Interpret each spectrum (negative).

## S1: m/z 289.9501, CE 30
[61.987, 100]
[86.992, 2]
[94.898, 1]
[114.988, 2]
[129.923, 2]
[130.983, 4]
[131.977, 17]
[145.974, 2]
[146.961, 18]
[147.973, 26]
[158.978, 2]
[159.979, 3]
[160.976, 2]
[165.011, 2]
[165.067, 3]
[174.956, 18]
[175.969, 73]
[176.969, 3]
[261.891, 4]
Reads as inorganic or metal-containing ion. Estimated probability 0.80. Eluted at 0.6 min.

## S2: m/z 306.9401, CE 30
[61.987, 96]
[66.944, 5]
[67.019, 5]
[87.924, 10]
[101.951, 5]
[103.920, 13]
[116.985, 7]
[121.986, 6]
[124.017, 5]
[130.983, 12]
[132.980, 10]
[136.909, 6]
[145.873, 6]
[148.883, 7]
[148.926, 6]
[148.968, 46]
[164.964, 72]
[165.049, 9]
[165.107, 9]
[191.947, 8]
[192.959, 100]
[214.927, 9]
Reads as inorganic or metal-containing ion. Estimated probability 0.80. Eluted at 0.7 min.

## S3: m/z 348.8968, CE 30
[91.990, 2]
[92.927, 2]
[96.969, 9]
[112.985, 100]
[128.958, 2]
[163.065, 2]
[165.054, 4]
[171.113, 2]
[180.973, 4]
Likely salt cluster ion: C5H3O8F3NaK2-. Estimated probability 0.91. Eluted at 0.8 min.

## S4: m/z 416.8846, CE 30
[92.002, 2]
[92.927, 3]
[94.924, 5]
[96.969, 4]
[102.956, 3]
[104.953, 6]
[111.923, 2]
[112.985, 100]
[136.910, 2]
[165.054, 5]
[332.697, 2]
Reads as inorganic or metal-containing ion. Estimated probability 0.65. Eluted at 0.8 min.

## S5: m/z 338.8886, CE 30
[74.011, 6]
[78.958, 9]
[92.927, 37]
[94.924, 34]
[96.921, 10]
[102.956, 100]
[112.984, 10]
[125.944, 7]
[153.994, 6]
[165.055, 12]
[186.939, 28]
Reads as inorganic or metal-containing ion. Estimated probability 0.65. The spectrum may be mixed. Eluted at 0.8 min.

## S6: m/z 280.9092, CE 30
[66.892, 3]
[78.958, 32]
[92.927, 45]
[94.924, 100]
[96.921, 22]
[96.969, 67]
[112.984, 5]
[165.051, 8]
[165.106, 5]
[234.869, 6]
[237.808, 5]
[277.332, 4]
Reads as inorganic or metal-containing ion. Estimated probability 0.65. Eluted at 0.8 min.

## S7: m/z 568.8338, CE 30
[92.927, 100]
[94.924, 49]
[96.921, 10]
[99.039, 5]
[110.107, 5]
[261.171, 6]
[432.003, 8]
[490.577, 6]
Reads as inorganic or metal-containing ion. Estimated probability 0.65. The spectrum may be mixed. Eluted at 0.8 min.

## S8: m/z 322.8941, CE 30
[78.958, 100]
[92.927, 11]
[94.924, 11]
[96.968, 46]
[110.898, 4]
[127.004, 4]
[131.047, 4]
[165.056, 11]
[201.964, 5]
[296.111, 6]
Reads as inorganic or metal-containing ion. Estimated probability 0.65. The spectrum may be mixed. Eluted at 0.8 min.

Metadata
Organism: Homo sapiens
Mass spectrometer: Thermo Q Exactive Orbitrap
This injection: material: cultured cells; treatment: normoxia (control); method: negative mode, reversed phase; time: 24 h; strain: T24 bladder cancer cell line; sample source: T24 cells
Project: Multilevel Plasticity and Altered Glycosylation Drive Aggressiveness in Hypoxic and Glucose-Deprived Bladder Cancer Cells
